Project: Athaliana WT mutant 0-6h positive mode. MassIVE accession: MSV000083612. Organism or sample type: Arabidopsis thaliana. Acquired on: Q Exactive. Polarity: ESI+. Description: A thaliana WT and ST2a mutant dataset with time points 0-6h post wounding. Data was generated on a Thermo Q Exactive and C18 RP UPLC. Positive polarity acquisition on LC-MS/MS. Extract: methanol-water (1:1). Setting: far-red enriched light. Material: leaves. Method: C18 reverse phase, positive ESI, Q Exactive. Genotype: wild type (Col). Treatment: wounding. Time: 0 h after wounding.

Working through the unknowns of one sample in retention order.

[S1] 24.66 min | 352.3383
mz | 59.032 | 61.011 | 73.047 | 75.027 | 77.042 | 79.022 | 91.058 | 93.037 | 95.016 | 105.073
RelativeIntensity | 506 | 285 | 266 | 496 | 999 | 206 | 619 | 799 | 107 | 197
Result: No confident match or formula.

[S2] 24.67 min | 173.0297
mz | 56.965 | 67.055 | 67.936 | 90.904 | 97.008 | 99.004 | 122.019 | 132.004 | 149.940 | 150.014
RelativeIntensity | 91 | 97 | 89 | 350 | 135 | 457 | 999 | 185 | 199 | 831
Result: No confident match or formula.

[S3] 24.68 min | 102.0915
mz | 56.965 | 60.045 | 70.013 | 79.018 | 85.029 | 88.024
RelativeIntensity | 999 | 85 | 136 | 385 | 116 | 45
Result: Ion formula probably C5H12NO+. The call may need more than this one scan. Much of the strong signal is not assigned to this ion.

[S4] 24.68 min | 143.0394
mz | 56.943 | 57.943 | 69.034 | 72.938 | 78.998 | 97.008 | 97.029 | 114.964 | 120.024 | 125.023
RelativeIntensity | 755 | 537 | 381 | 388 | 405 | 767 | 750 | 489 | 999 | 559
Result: Small ions: 69.034 C4H5O+.

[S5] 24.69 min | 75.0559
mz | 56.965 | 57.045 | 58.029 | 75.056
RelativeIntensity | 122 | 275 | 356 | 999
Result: Ion formula probably C2H7N2O+.
Candidates for C2H6N2O [M+H]+, with the chance of each: 0.09 Acethydrazide, CC(=O)NN; 0.09 1-hydroxyaziridin-2-amine, NC1CN1O; 0.06 Methylurea, CNC(N)=O; 0.06 3-aminoaziridin-2-ol, NC1NC1O; 0.70 not listed
Peak formulas, by exact mass: 57.045: C2H5N2+ (H2O lost); 58.029: C2H4NO+ (NH3 lost); 75.056: C2H7N2O+ precursor

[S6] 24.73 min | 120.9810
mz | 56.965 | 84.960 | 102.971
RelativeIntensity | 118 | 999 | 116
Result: Likely inorganic or metal-containing ion.

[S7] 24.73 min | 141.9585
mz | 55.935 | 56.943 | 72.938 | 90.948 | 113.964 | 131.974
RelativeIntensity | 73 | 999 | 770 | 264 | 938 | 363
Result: Likely inorganic or metal-containing ion.

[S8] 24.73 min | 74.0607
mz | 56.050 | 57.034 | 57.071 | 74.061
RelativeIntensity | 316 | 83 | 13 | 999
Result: Ion formula probably C3H8NO+.
Candidates for C3H7NO [M+H]+, with the chance of each: 0.15 2-aminoprop-2-en-1-ol, C=C(N)CO; 0.11 N-Methylacetamide, CNC(C)=O; 0.09 Propanamide, CCC(N)=O; 0.08 3-aminoprop-2-en-1-ol, NC=CCO; 0.07 Aminoacetone, CC(=O)CN; 0.50 not listed
Peak formulas, by exact mass: 56.050: C3H6N+ (H2O lost); 57.034: C3H5O+ (NH3 lost); 74.061: C3H8NO+ precursor

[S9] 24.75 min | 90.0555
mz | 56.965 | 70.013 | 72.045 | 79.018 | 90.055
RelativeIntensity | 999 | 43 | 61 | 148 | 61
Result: Ion formula probably C3H8NO2+. Much of the strong signal is not assigned to this ion.

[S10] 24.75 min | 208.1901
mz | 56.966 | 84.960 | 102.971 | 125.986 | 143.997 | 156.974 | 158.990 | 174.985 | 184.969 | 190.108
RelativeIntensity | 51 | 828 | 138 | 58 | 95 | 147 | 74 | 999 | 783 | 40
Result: Likely inorganic or metal-containing ion.

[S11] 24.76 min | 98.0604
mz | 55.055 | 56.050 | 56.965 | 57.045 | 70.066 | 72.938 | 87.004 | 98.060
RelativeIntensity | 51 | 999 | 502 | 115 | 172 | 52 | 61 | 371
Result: Ion C5H8NO+, likely [M+H]+ of C5H7NO; structure open.
Candidates for C5H7NO [M+H]+, with the chance of each: 0.06 3,5-dimethyl-1,2-oxazole, Cc1cc(C)on1; 0.05 2,5-Dimethyloxazole, Cc1cnc(C)o1; 0.04 2,4-Dimethyloxazole, Cc1coc(C)n1; 0.03 1-azabicyclo[2.2.0]hexan-3-one, O=C1CN2CCC12; 0.82 not listed
Peak formulas, by exact mass: 55.055: C4H7+ (HNCO lost); 56.050: C3H6N+ (C2H2O lost); 70.066: C4H8N+ (CO lost); 98.060: C5H8NO+ precursor

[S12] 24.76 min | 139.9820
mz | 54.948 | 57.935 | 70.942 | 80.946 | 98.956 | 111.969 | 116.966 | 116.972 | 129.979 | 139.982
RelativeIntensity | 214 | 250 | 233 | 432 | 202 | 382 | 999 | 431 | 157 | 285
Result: Likely inorganic or metal-containing ion.

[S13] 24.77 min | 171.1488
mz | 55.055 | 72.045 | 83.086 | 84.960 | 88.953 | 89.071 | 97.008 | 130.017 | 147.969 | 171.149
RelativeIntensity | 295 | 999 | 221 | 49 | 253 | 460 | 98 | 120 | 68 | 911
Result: Ion C9H19N2O+, likely [M+H]+ of C9H18N2O; structure open.
Candidates for C9H18N2O [M+H]+, with the chance of each: 0.27 3-Cyclohexyl-1,1-dimethylurea, CN(C)C(=O)NC1CCCCC1; 0.73 not listed
Peak formulas, by exact mass: 55.055: C4H7+; 72.045: C3H6NO+ (C6H13N lost); 83.086: C6H11+ (C3H8N2O lost); 89.071: C3H9N2O+ (C6H10 lost); 171.149: C9H19N2O+ precursor

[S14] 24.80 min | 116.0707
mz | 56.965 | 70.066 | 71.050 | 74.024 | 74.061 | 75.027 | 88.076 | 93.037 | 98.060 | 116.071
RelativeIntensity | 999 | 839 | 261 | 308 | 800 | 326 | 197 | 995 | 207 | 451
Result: Ion C5H10NO2+, likely [M+H]+ of C5H9NO2; structure open.
Candidates for C5H9NO2 [M+H]+, with the chance of each: 0.08 Allylglycine, C=CCC(N)C(=O)O; 0.08 Proline, O=C(O)C1CCCN1; 0.04 3-amino-5-methyloxolan-2-one, CC1CC(N)C(=O)O1; 0.80 not listed
Peak formulas, by exact mass: 70.066: C4H8N+ (CH2O2 lost); 71.050: C4H7O+ (CH3NO lost); 74.024: C2H4NO2+ (C3H6 lost); 74.061: C3H8NO+ (C2H2O lost); 88.076: C4H10NO+ (CO lost); 98.060: C5H8NO+ (H2O lost); 116.071: C5H10NO2+ precursor

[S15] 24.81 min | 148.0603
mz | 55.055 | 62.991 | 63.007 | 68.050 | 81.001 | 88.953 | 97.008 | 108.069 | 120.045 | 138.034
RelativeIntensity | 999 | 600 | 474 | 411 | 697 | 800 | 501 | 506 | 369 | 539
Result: Ion C5H10NO4+, likely [M+H]+ of C5H9NO4; structure open.
